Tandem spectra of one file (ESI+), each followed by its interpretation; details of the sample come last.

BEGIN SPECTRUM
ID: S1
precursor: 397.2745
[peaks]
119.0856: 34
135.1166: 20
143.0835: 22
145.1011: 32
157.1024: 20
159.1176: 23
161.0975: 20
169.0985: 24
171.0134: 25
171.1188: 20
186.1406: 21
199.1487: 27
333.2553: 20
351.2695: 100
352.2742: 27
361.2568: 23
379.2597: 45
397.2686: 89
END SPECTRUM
Losses from the precursor: CH2O2 to 351.2695. Low-mass fragments fit 159.1176 C12H15+, 145.1011 C11H13+, 135.1166 C10H15+, 119.0856 C9H11+. No formula scored well. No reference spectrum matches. tR 267 s.

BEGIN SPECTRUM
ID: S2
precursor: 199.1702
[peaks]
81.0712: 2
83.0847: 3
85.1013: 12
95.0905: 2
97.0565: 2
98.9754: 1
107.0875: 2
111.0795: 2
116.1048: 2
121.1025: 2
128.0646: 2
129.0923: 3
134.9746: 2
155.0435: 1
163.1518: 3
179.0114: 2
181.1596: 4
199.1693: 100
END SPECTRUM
Ion C12H23O2+, likely [M+H]+ of C12H22O2; structure open. tR 271 s.

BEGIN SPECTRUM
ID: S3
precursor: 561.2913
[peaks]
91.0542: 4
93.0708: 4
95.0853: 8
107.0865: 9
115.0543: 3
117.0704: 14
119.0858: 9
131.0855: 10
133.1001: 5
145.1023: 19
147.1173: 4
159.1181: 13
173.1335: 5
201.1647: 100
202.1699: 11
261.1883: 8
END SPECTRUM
Low-mass fragments fit 173.1335 C13H17+, 131.0855 C10H11+, 119.0858 C9H11+, 117.0704 C9H9+, 95.0853 C7H11+. No formula scored well. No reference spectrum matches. tR 273 s.

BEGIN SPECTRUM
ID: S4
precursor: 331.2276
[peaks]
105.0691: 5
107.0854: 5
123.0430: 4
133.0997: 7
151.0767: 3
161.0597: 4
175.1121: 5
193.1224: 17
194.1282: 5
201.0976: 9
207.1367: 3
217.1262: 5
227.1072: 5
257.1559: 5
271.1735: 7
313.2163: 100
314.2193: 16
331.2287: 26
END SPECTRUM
Losses from the precursor: H2O to 313.2163. No formula scored well. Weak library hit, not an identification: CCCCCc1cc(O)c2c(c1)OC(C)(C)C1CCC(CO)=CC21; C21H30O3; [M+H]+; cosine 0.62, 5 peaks. tR 295 s.

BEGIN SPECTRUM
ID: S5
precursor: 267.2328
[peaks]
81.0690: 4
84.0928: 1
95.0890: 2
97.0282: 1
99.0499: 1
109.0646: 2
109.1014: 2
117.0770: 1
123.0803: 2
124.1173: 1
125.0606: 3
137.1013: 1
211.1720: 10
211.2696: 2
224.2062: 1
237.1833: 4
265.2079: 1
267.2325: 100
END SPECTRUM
Ion C17H31O2+, likely [M+H]+ of C17H30O2; structure open. tR 297 s.

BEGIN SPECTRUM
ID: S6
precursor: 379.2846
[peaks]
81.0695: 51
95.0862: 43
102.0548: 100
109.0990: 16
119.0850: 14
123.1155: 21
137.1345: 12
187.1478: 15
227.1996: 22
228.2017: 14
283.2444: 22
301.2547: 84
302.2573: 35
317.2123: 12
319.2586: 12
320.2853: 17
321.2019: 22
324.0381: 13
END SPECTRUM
Tentative composition C23H39O4+. tR 301 s.

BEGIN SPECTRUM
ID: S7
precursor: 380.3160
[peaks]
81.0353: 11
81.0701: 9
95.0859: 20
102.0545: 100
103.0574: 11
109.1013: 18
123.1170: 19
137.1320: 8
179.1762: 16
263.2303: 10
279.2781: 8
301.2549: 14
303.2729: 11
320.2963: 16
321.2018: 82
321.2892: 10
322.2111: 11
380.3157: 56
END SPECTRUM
Tentative composition C23H42NO3+. tR 308 s.
Peaks: 81.0701 C6H9+ | 95.0859 C7H11+ | 102.0545 C4H8NO2+ | 109.1013 C8H13+ | 123.1170 C9H15+ | 137.1320 C10H17+ | 320.2963 C21H38NO+ loss of C2H4O2 | 380.3157 C23H42NO3+ precursor

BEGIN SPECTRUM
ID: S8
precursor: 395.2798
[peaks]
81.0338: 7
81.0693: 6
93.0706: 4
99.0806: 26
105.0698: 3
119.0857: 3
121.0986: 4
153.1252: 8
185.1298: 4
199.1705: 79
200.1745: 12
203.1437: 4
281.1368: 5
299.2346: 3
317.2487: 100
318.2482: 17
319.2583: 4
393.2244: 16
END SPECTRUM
Tentative composition C23H39O5+. This scan alone may not settle the call. tR 310 s.
Peaks: 81.0338 C5H5O+ | 81.0693 C6H9+ | 99.0806 C6H11O+ | 317.2487 C21H33O2+ loss of C2H6O3

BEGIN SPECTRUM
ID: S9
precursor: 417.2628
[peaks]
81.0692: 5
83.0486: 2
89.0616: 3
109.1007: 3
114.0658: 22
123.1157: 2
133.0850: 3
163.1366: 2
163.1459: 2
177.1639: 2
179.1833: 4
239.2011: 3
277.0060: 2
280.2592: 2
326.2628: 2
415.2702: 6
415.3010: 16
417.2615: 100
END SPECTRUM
Low-mass fragments fit 114.0658 C4H8N3O+, 109.1007 C8H13+, 81.0692 C6H9+. No formula scored well. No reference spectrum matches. tR 315 s.

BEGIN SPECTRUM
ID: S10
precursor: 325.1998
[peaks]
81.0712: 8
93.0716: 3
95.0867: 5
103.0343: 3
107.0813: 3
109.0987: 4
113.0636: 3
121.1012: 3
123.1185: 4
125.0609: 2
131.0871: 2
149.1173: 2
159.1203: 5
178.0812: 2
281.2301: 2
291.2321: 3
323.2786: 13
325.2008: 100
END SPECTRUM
Ion formula C16H30NaO5+; adduct and structure open. Another ion of the same compound would help confirm this. tR 317 s.

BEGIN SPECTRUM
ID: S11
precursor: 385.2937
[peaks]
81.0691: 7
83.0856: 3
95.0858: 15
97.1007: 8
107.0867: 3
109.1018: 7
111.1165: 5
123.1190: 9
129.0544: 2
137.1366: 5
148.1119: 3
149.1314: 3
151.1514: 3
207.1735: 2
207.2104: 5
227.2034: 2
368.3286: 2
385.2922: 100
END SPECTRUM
Low-mass fragments fit 148.1119 C10H14N+, 111.1165 C8H15+, 109.1018 C8H13+, 97.1007 C7H13+, 95.0858 C7H11+, 83.0856 C6H11+. No formula scored well. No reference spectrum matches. tR 346 s.

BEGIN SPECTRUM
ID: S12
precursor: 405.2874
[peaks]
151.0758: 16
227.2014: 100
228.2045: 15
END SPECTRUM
Candidate ion formulas, none certain: C22H37N4O3+, score 0.38; C21H41O7+, score 0.13. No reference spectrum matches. tR 358 s.

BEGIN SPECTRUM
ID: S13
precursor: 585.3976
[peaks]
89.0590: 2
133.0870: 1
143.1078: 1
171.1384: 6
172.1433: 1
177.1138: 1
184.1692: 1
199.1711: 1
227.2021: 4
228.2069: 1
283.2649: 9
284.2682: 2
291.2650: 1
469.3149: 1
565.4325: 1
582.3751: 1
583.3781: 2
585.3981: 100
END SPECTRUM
[M+Na]+ of C30H58O9; a weak lead is CCCCCCCCCCCCCCCCCC(=O)OCCOCCOCCOCCOCCOCC(=O)O or something close to it. This scan alone may not settle the call. tR 427 s.
Peaks: 89.0590 C4H9O2+ | 133.0870 C6H13O3+ | 171.1384 C10H19O2+ | 283.2649 C18H35O2+ | 291.2650 C18H36NaO+ | 469.3149 C24H46NaO7+ | 585.3981 C30H58NaO9+ precursor
Candidates for C30H58O9 [M+Na]+, with the chance of each: 62% CCCCCCCCCCCCCCCCCC(=O)OCCOCCOCCOCCOCCOCC(=O)O | 38% not listed

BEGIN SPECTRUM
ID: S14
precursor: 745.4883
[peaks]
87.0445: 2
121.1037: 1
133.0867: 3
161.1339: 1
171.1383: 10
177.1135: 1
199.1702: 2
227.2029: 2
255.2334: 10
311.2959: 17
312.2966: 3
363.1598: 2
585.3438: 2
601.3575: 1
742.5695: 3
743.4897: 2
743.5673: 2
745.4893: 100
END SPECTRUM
Low-mass fragments fit 171.1383 C10H19O2+, 133.0867 C6H13O3+, 87.0445 C4H7O2+. Candidate ion formulas, none certain: C43H69O10+, score 0.19. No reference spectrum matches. tR 484 s.

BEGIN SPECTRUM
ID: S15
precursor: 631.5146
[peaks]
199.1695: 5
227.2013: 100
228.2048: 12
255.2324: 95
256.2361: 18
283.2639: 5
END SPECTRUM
Tentative composition C40H69O5+. What was isolated is the M+2 isotope of that ion. tR 551 s.

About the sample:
Source: Homo sapiens
Mass spectrometer: maXis
Extract: 90% ethanol
Material: feces (swab extract)
Data set: AMG 500 09202016
Tags: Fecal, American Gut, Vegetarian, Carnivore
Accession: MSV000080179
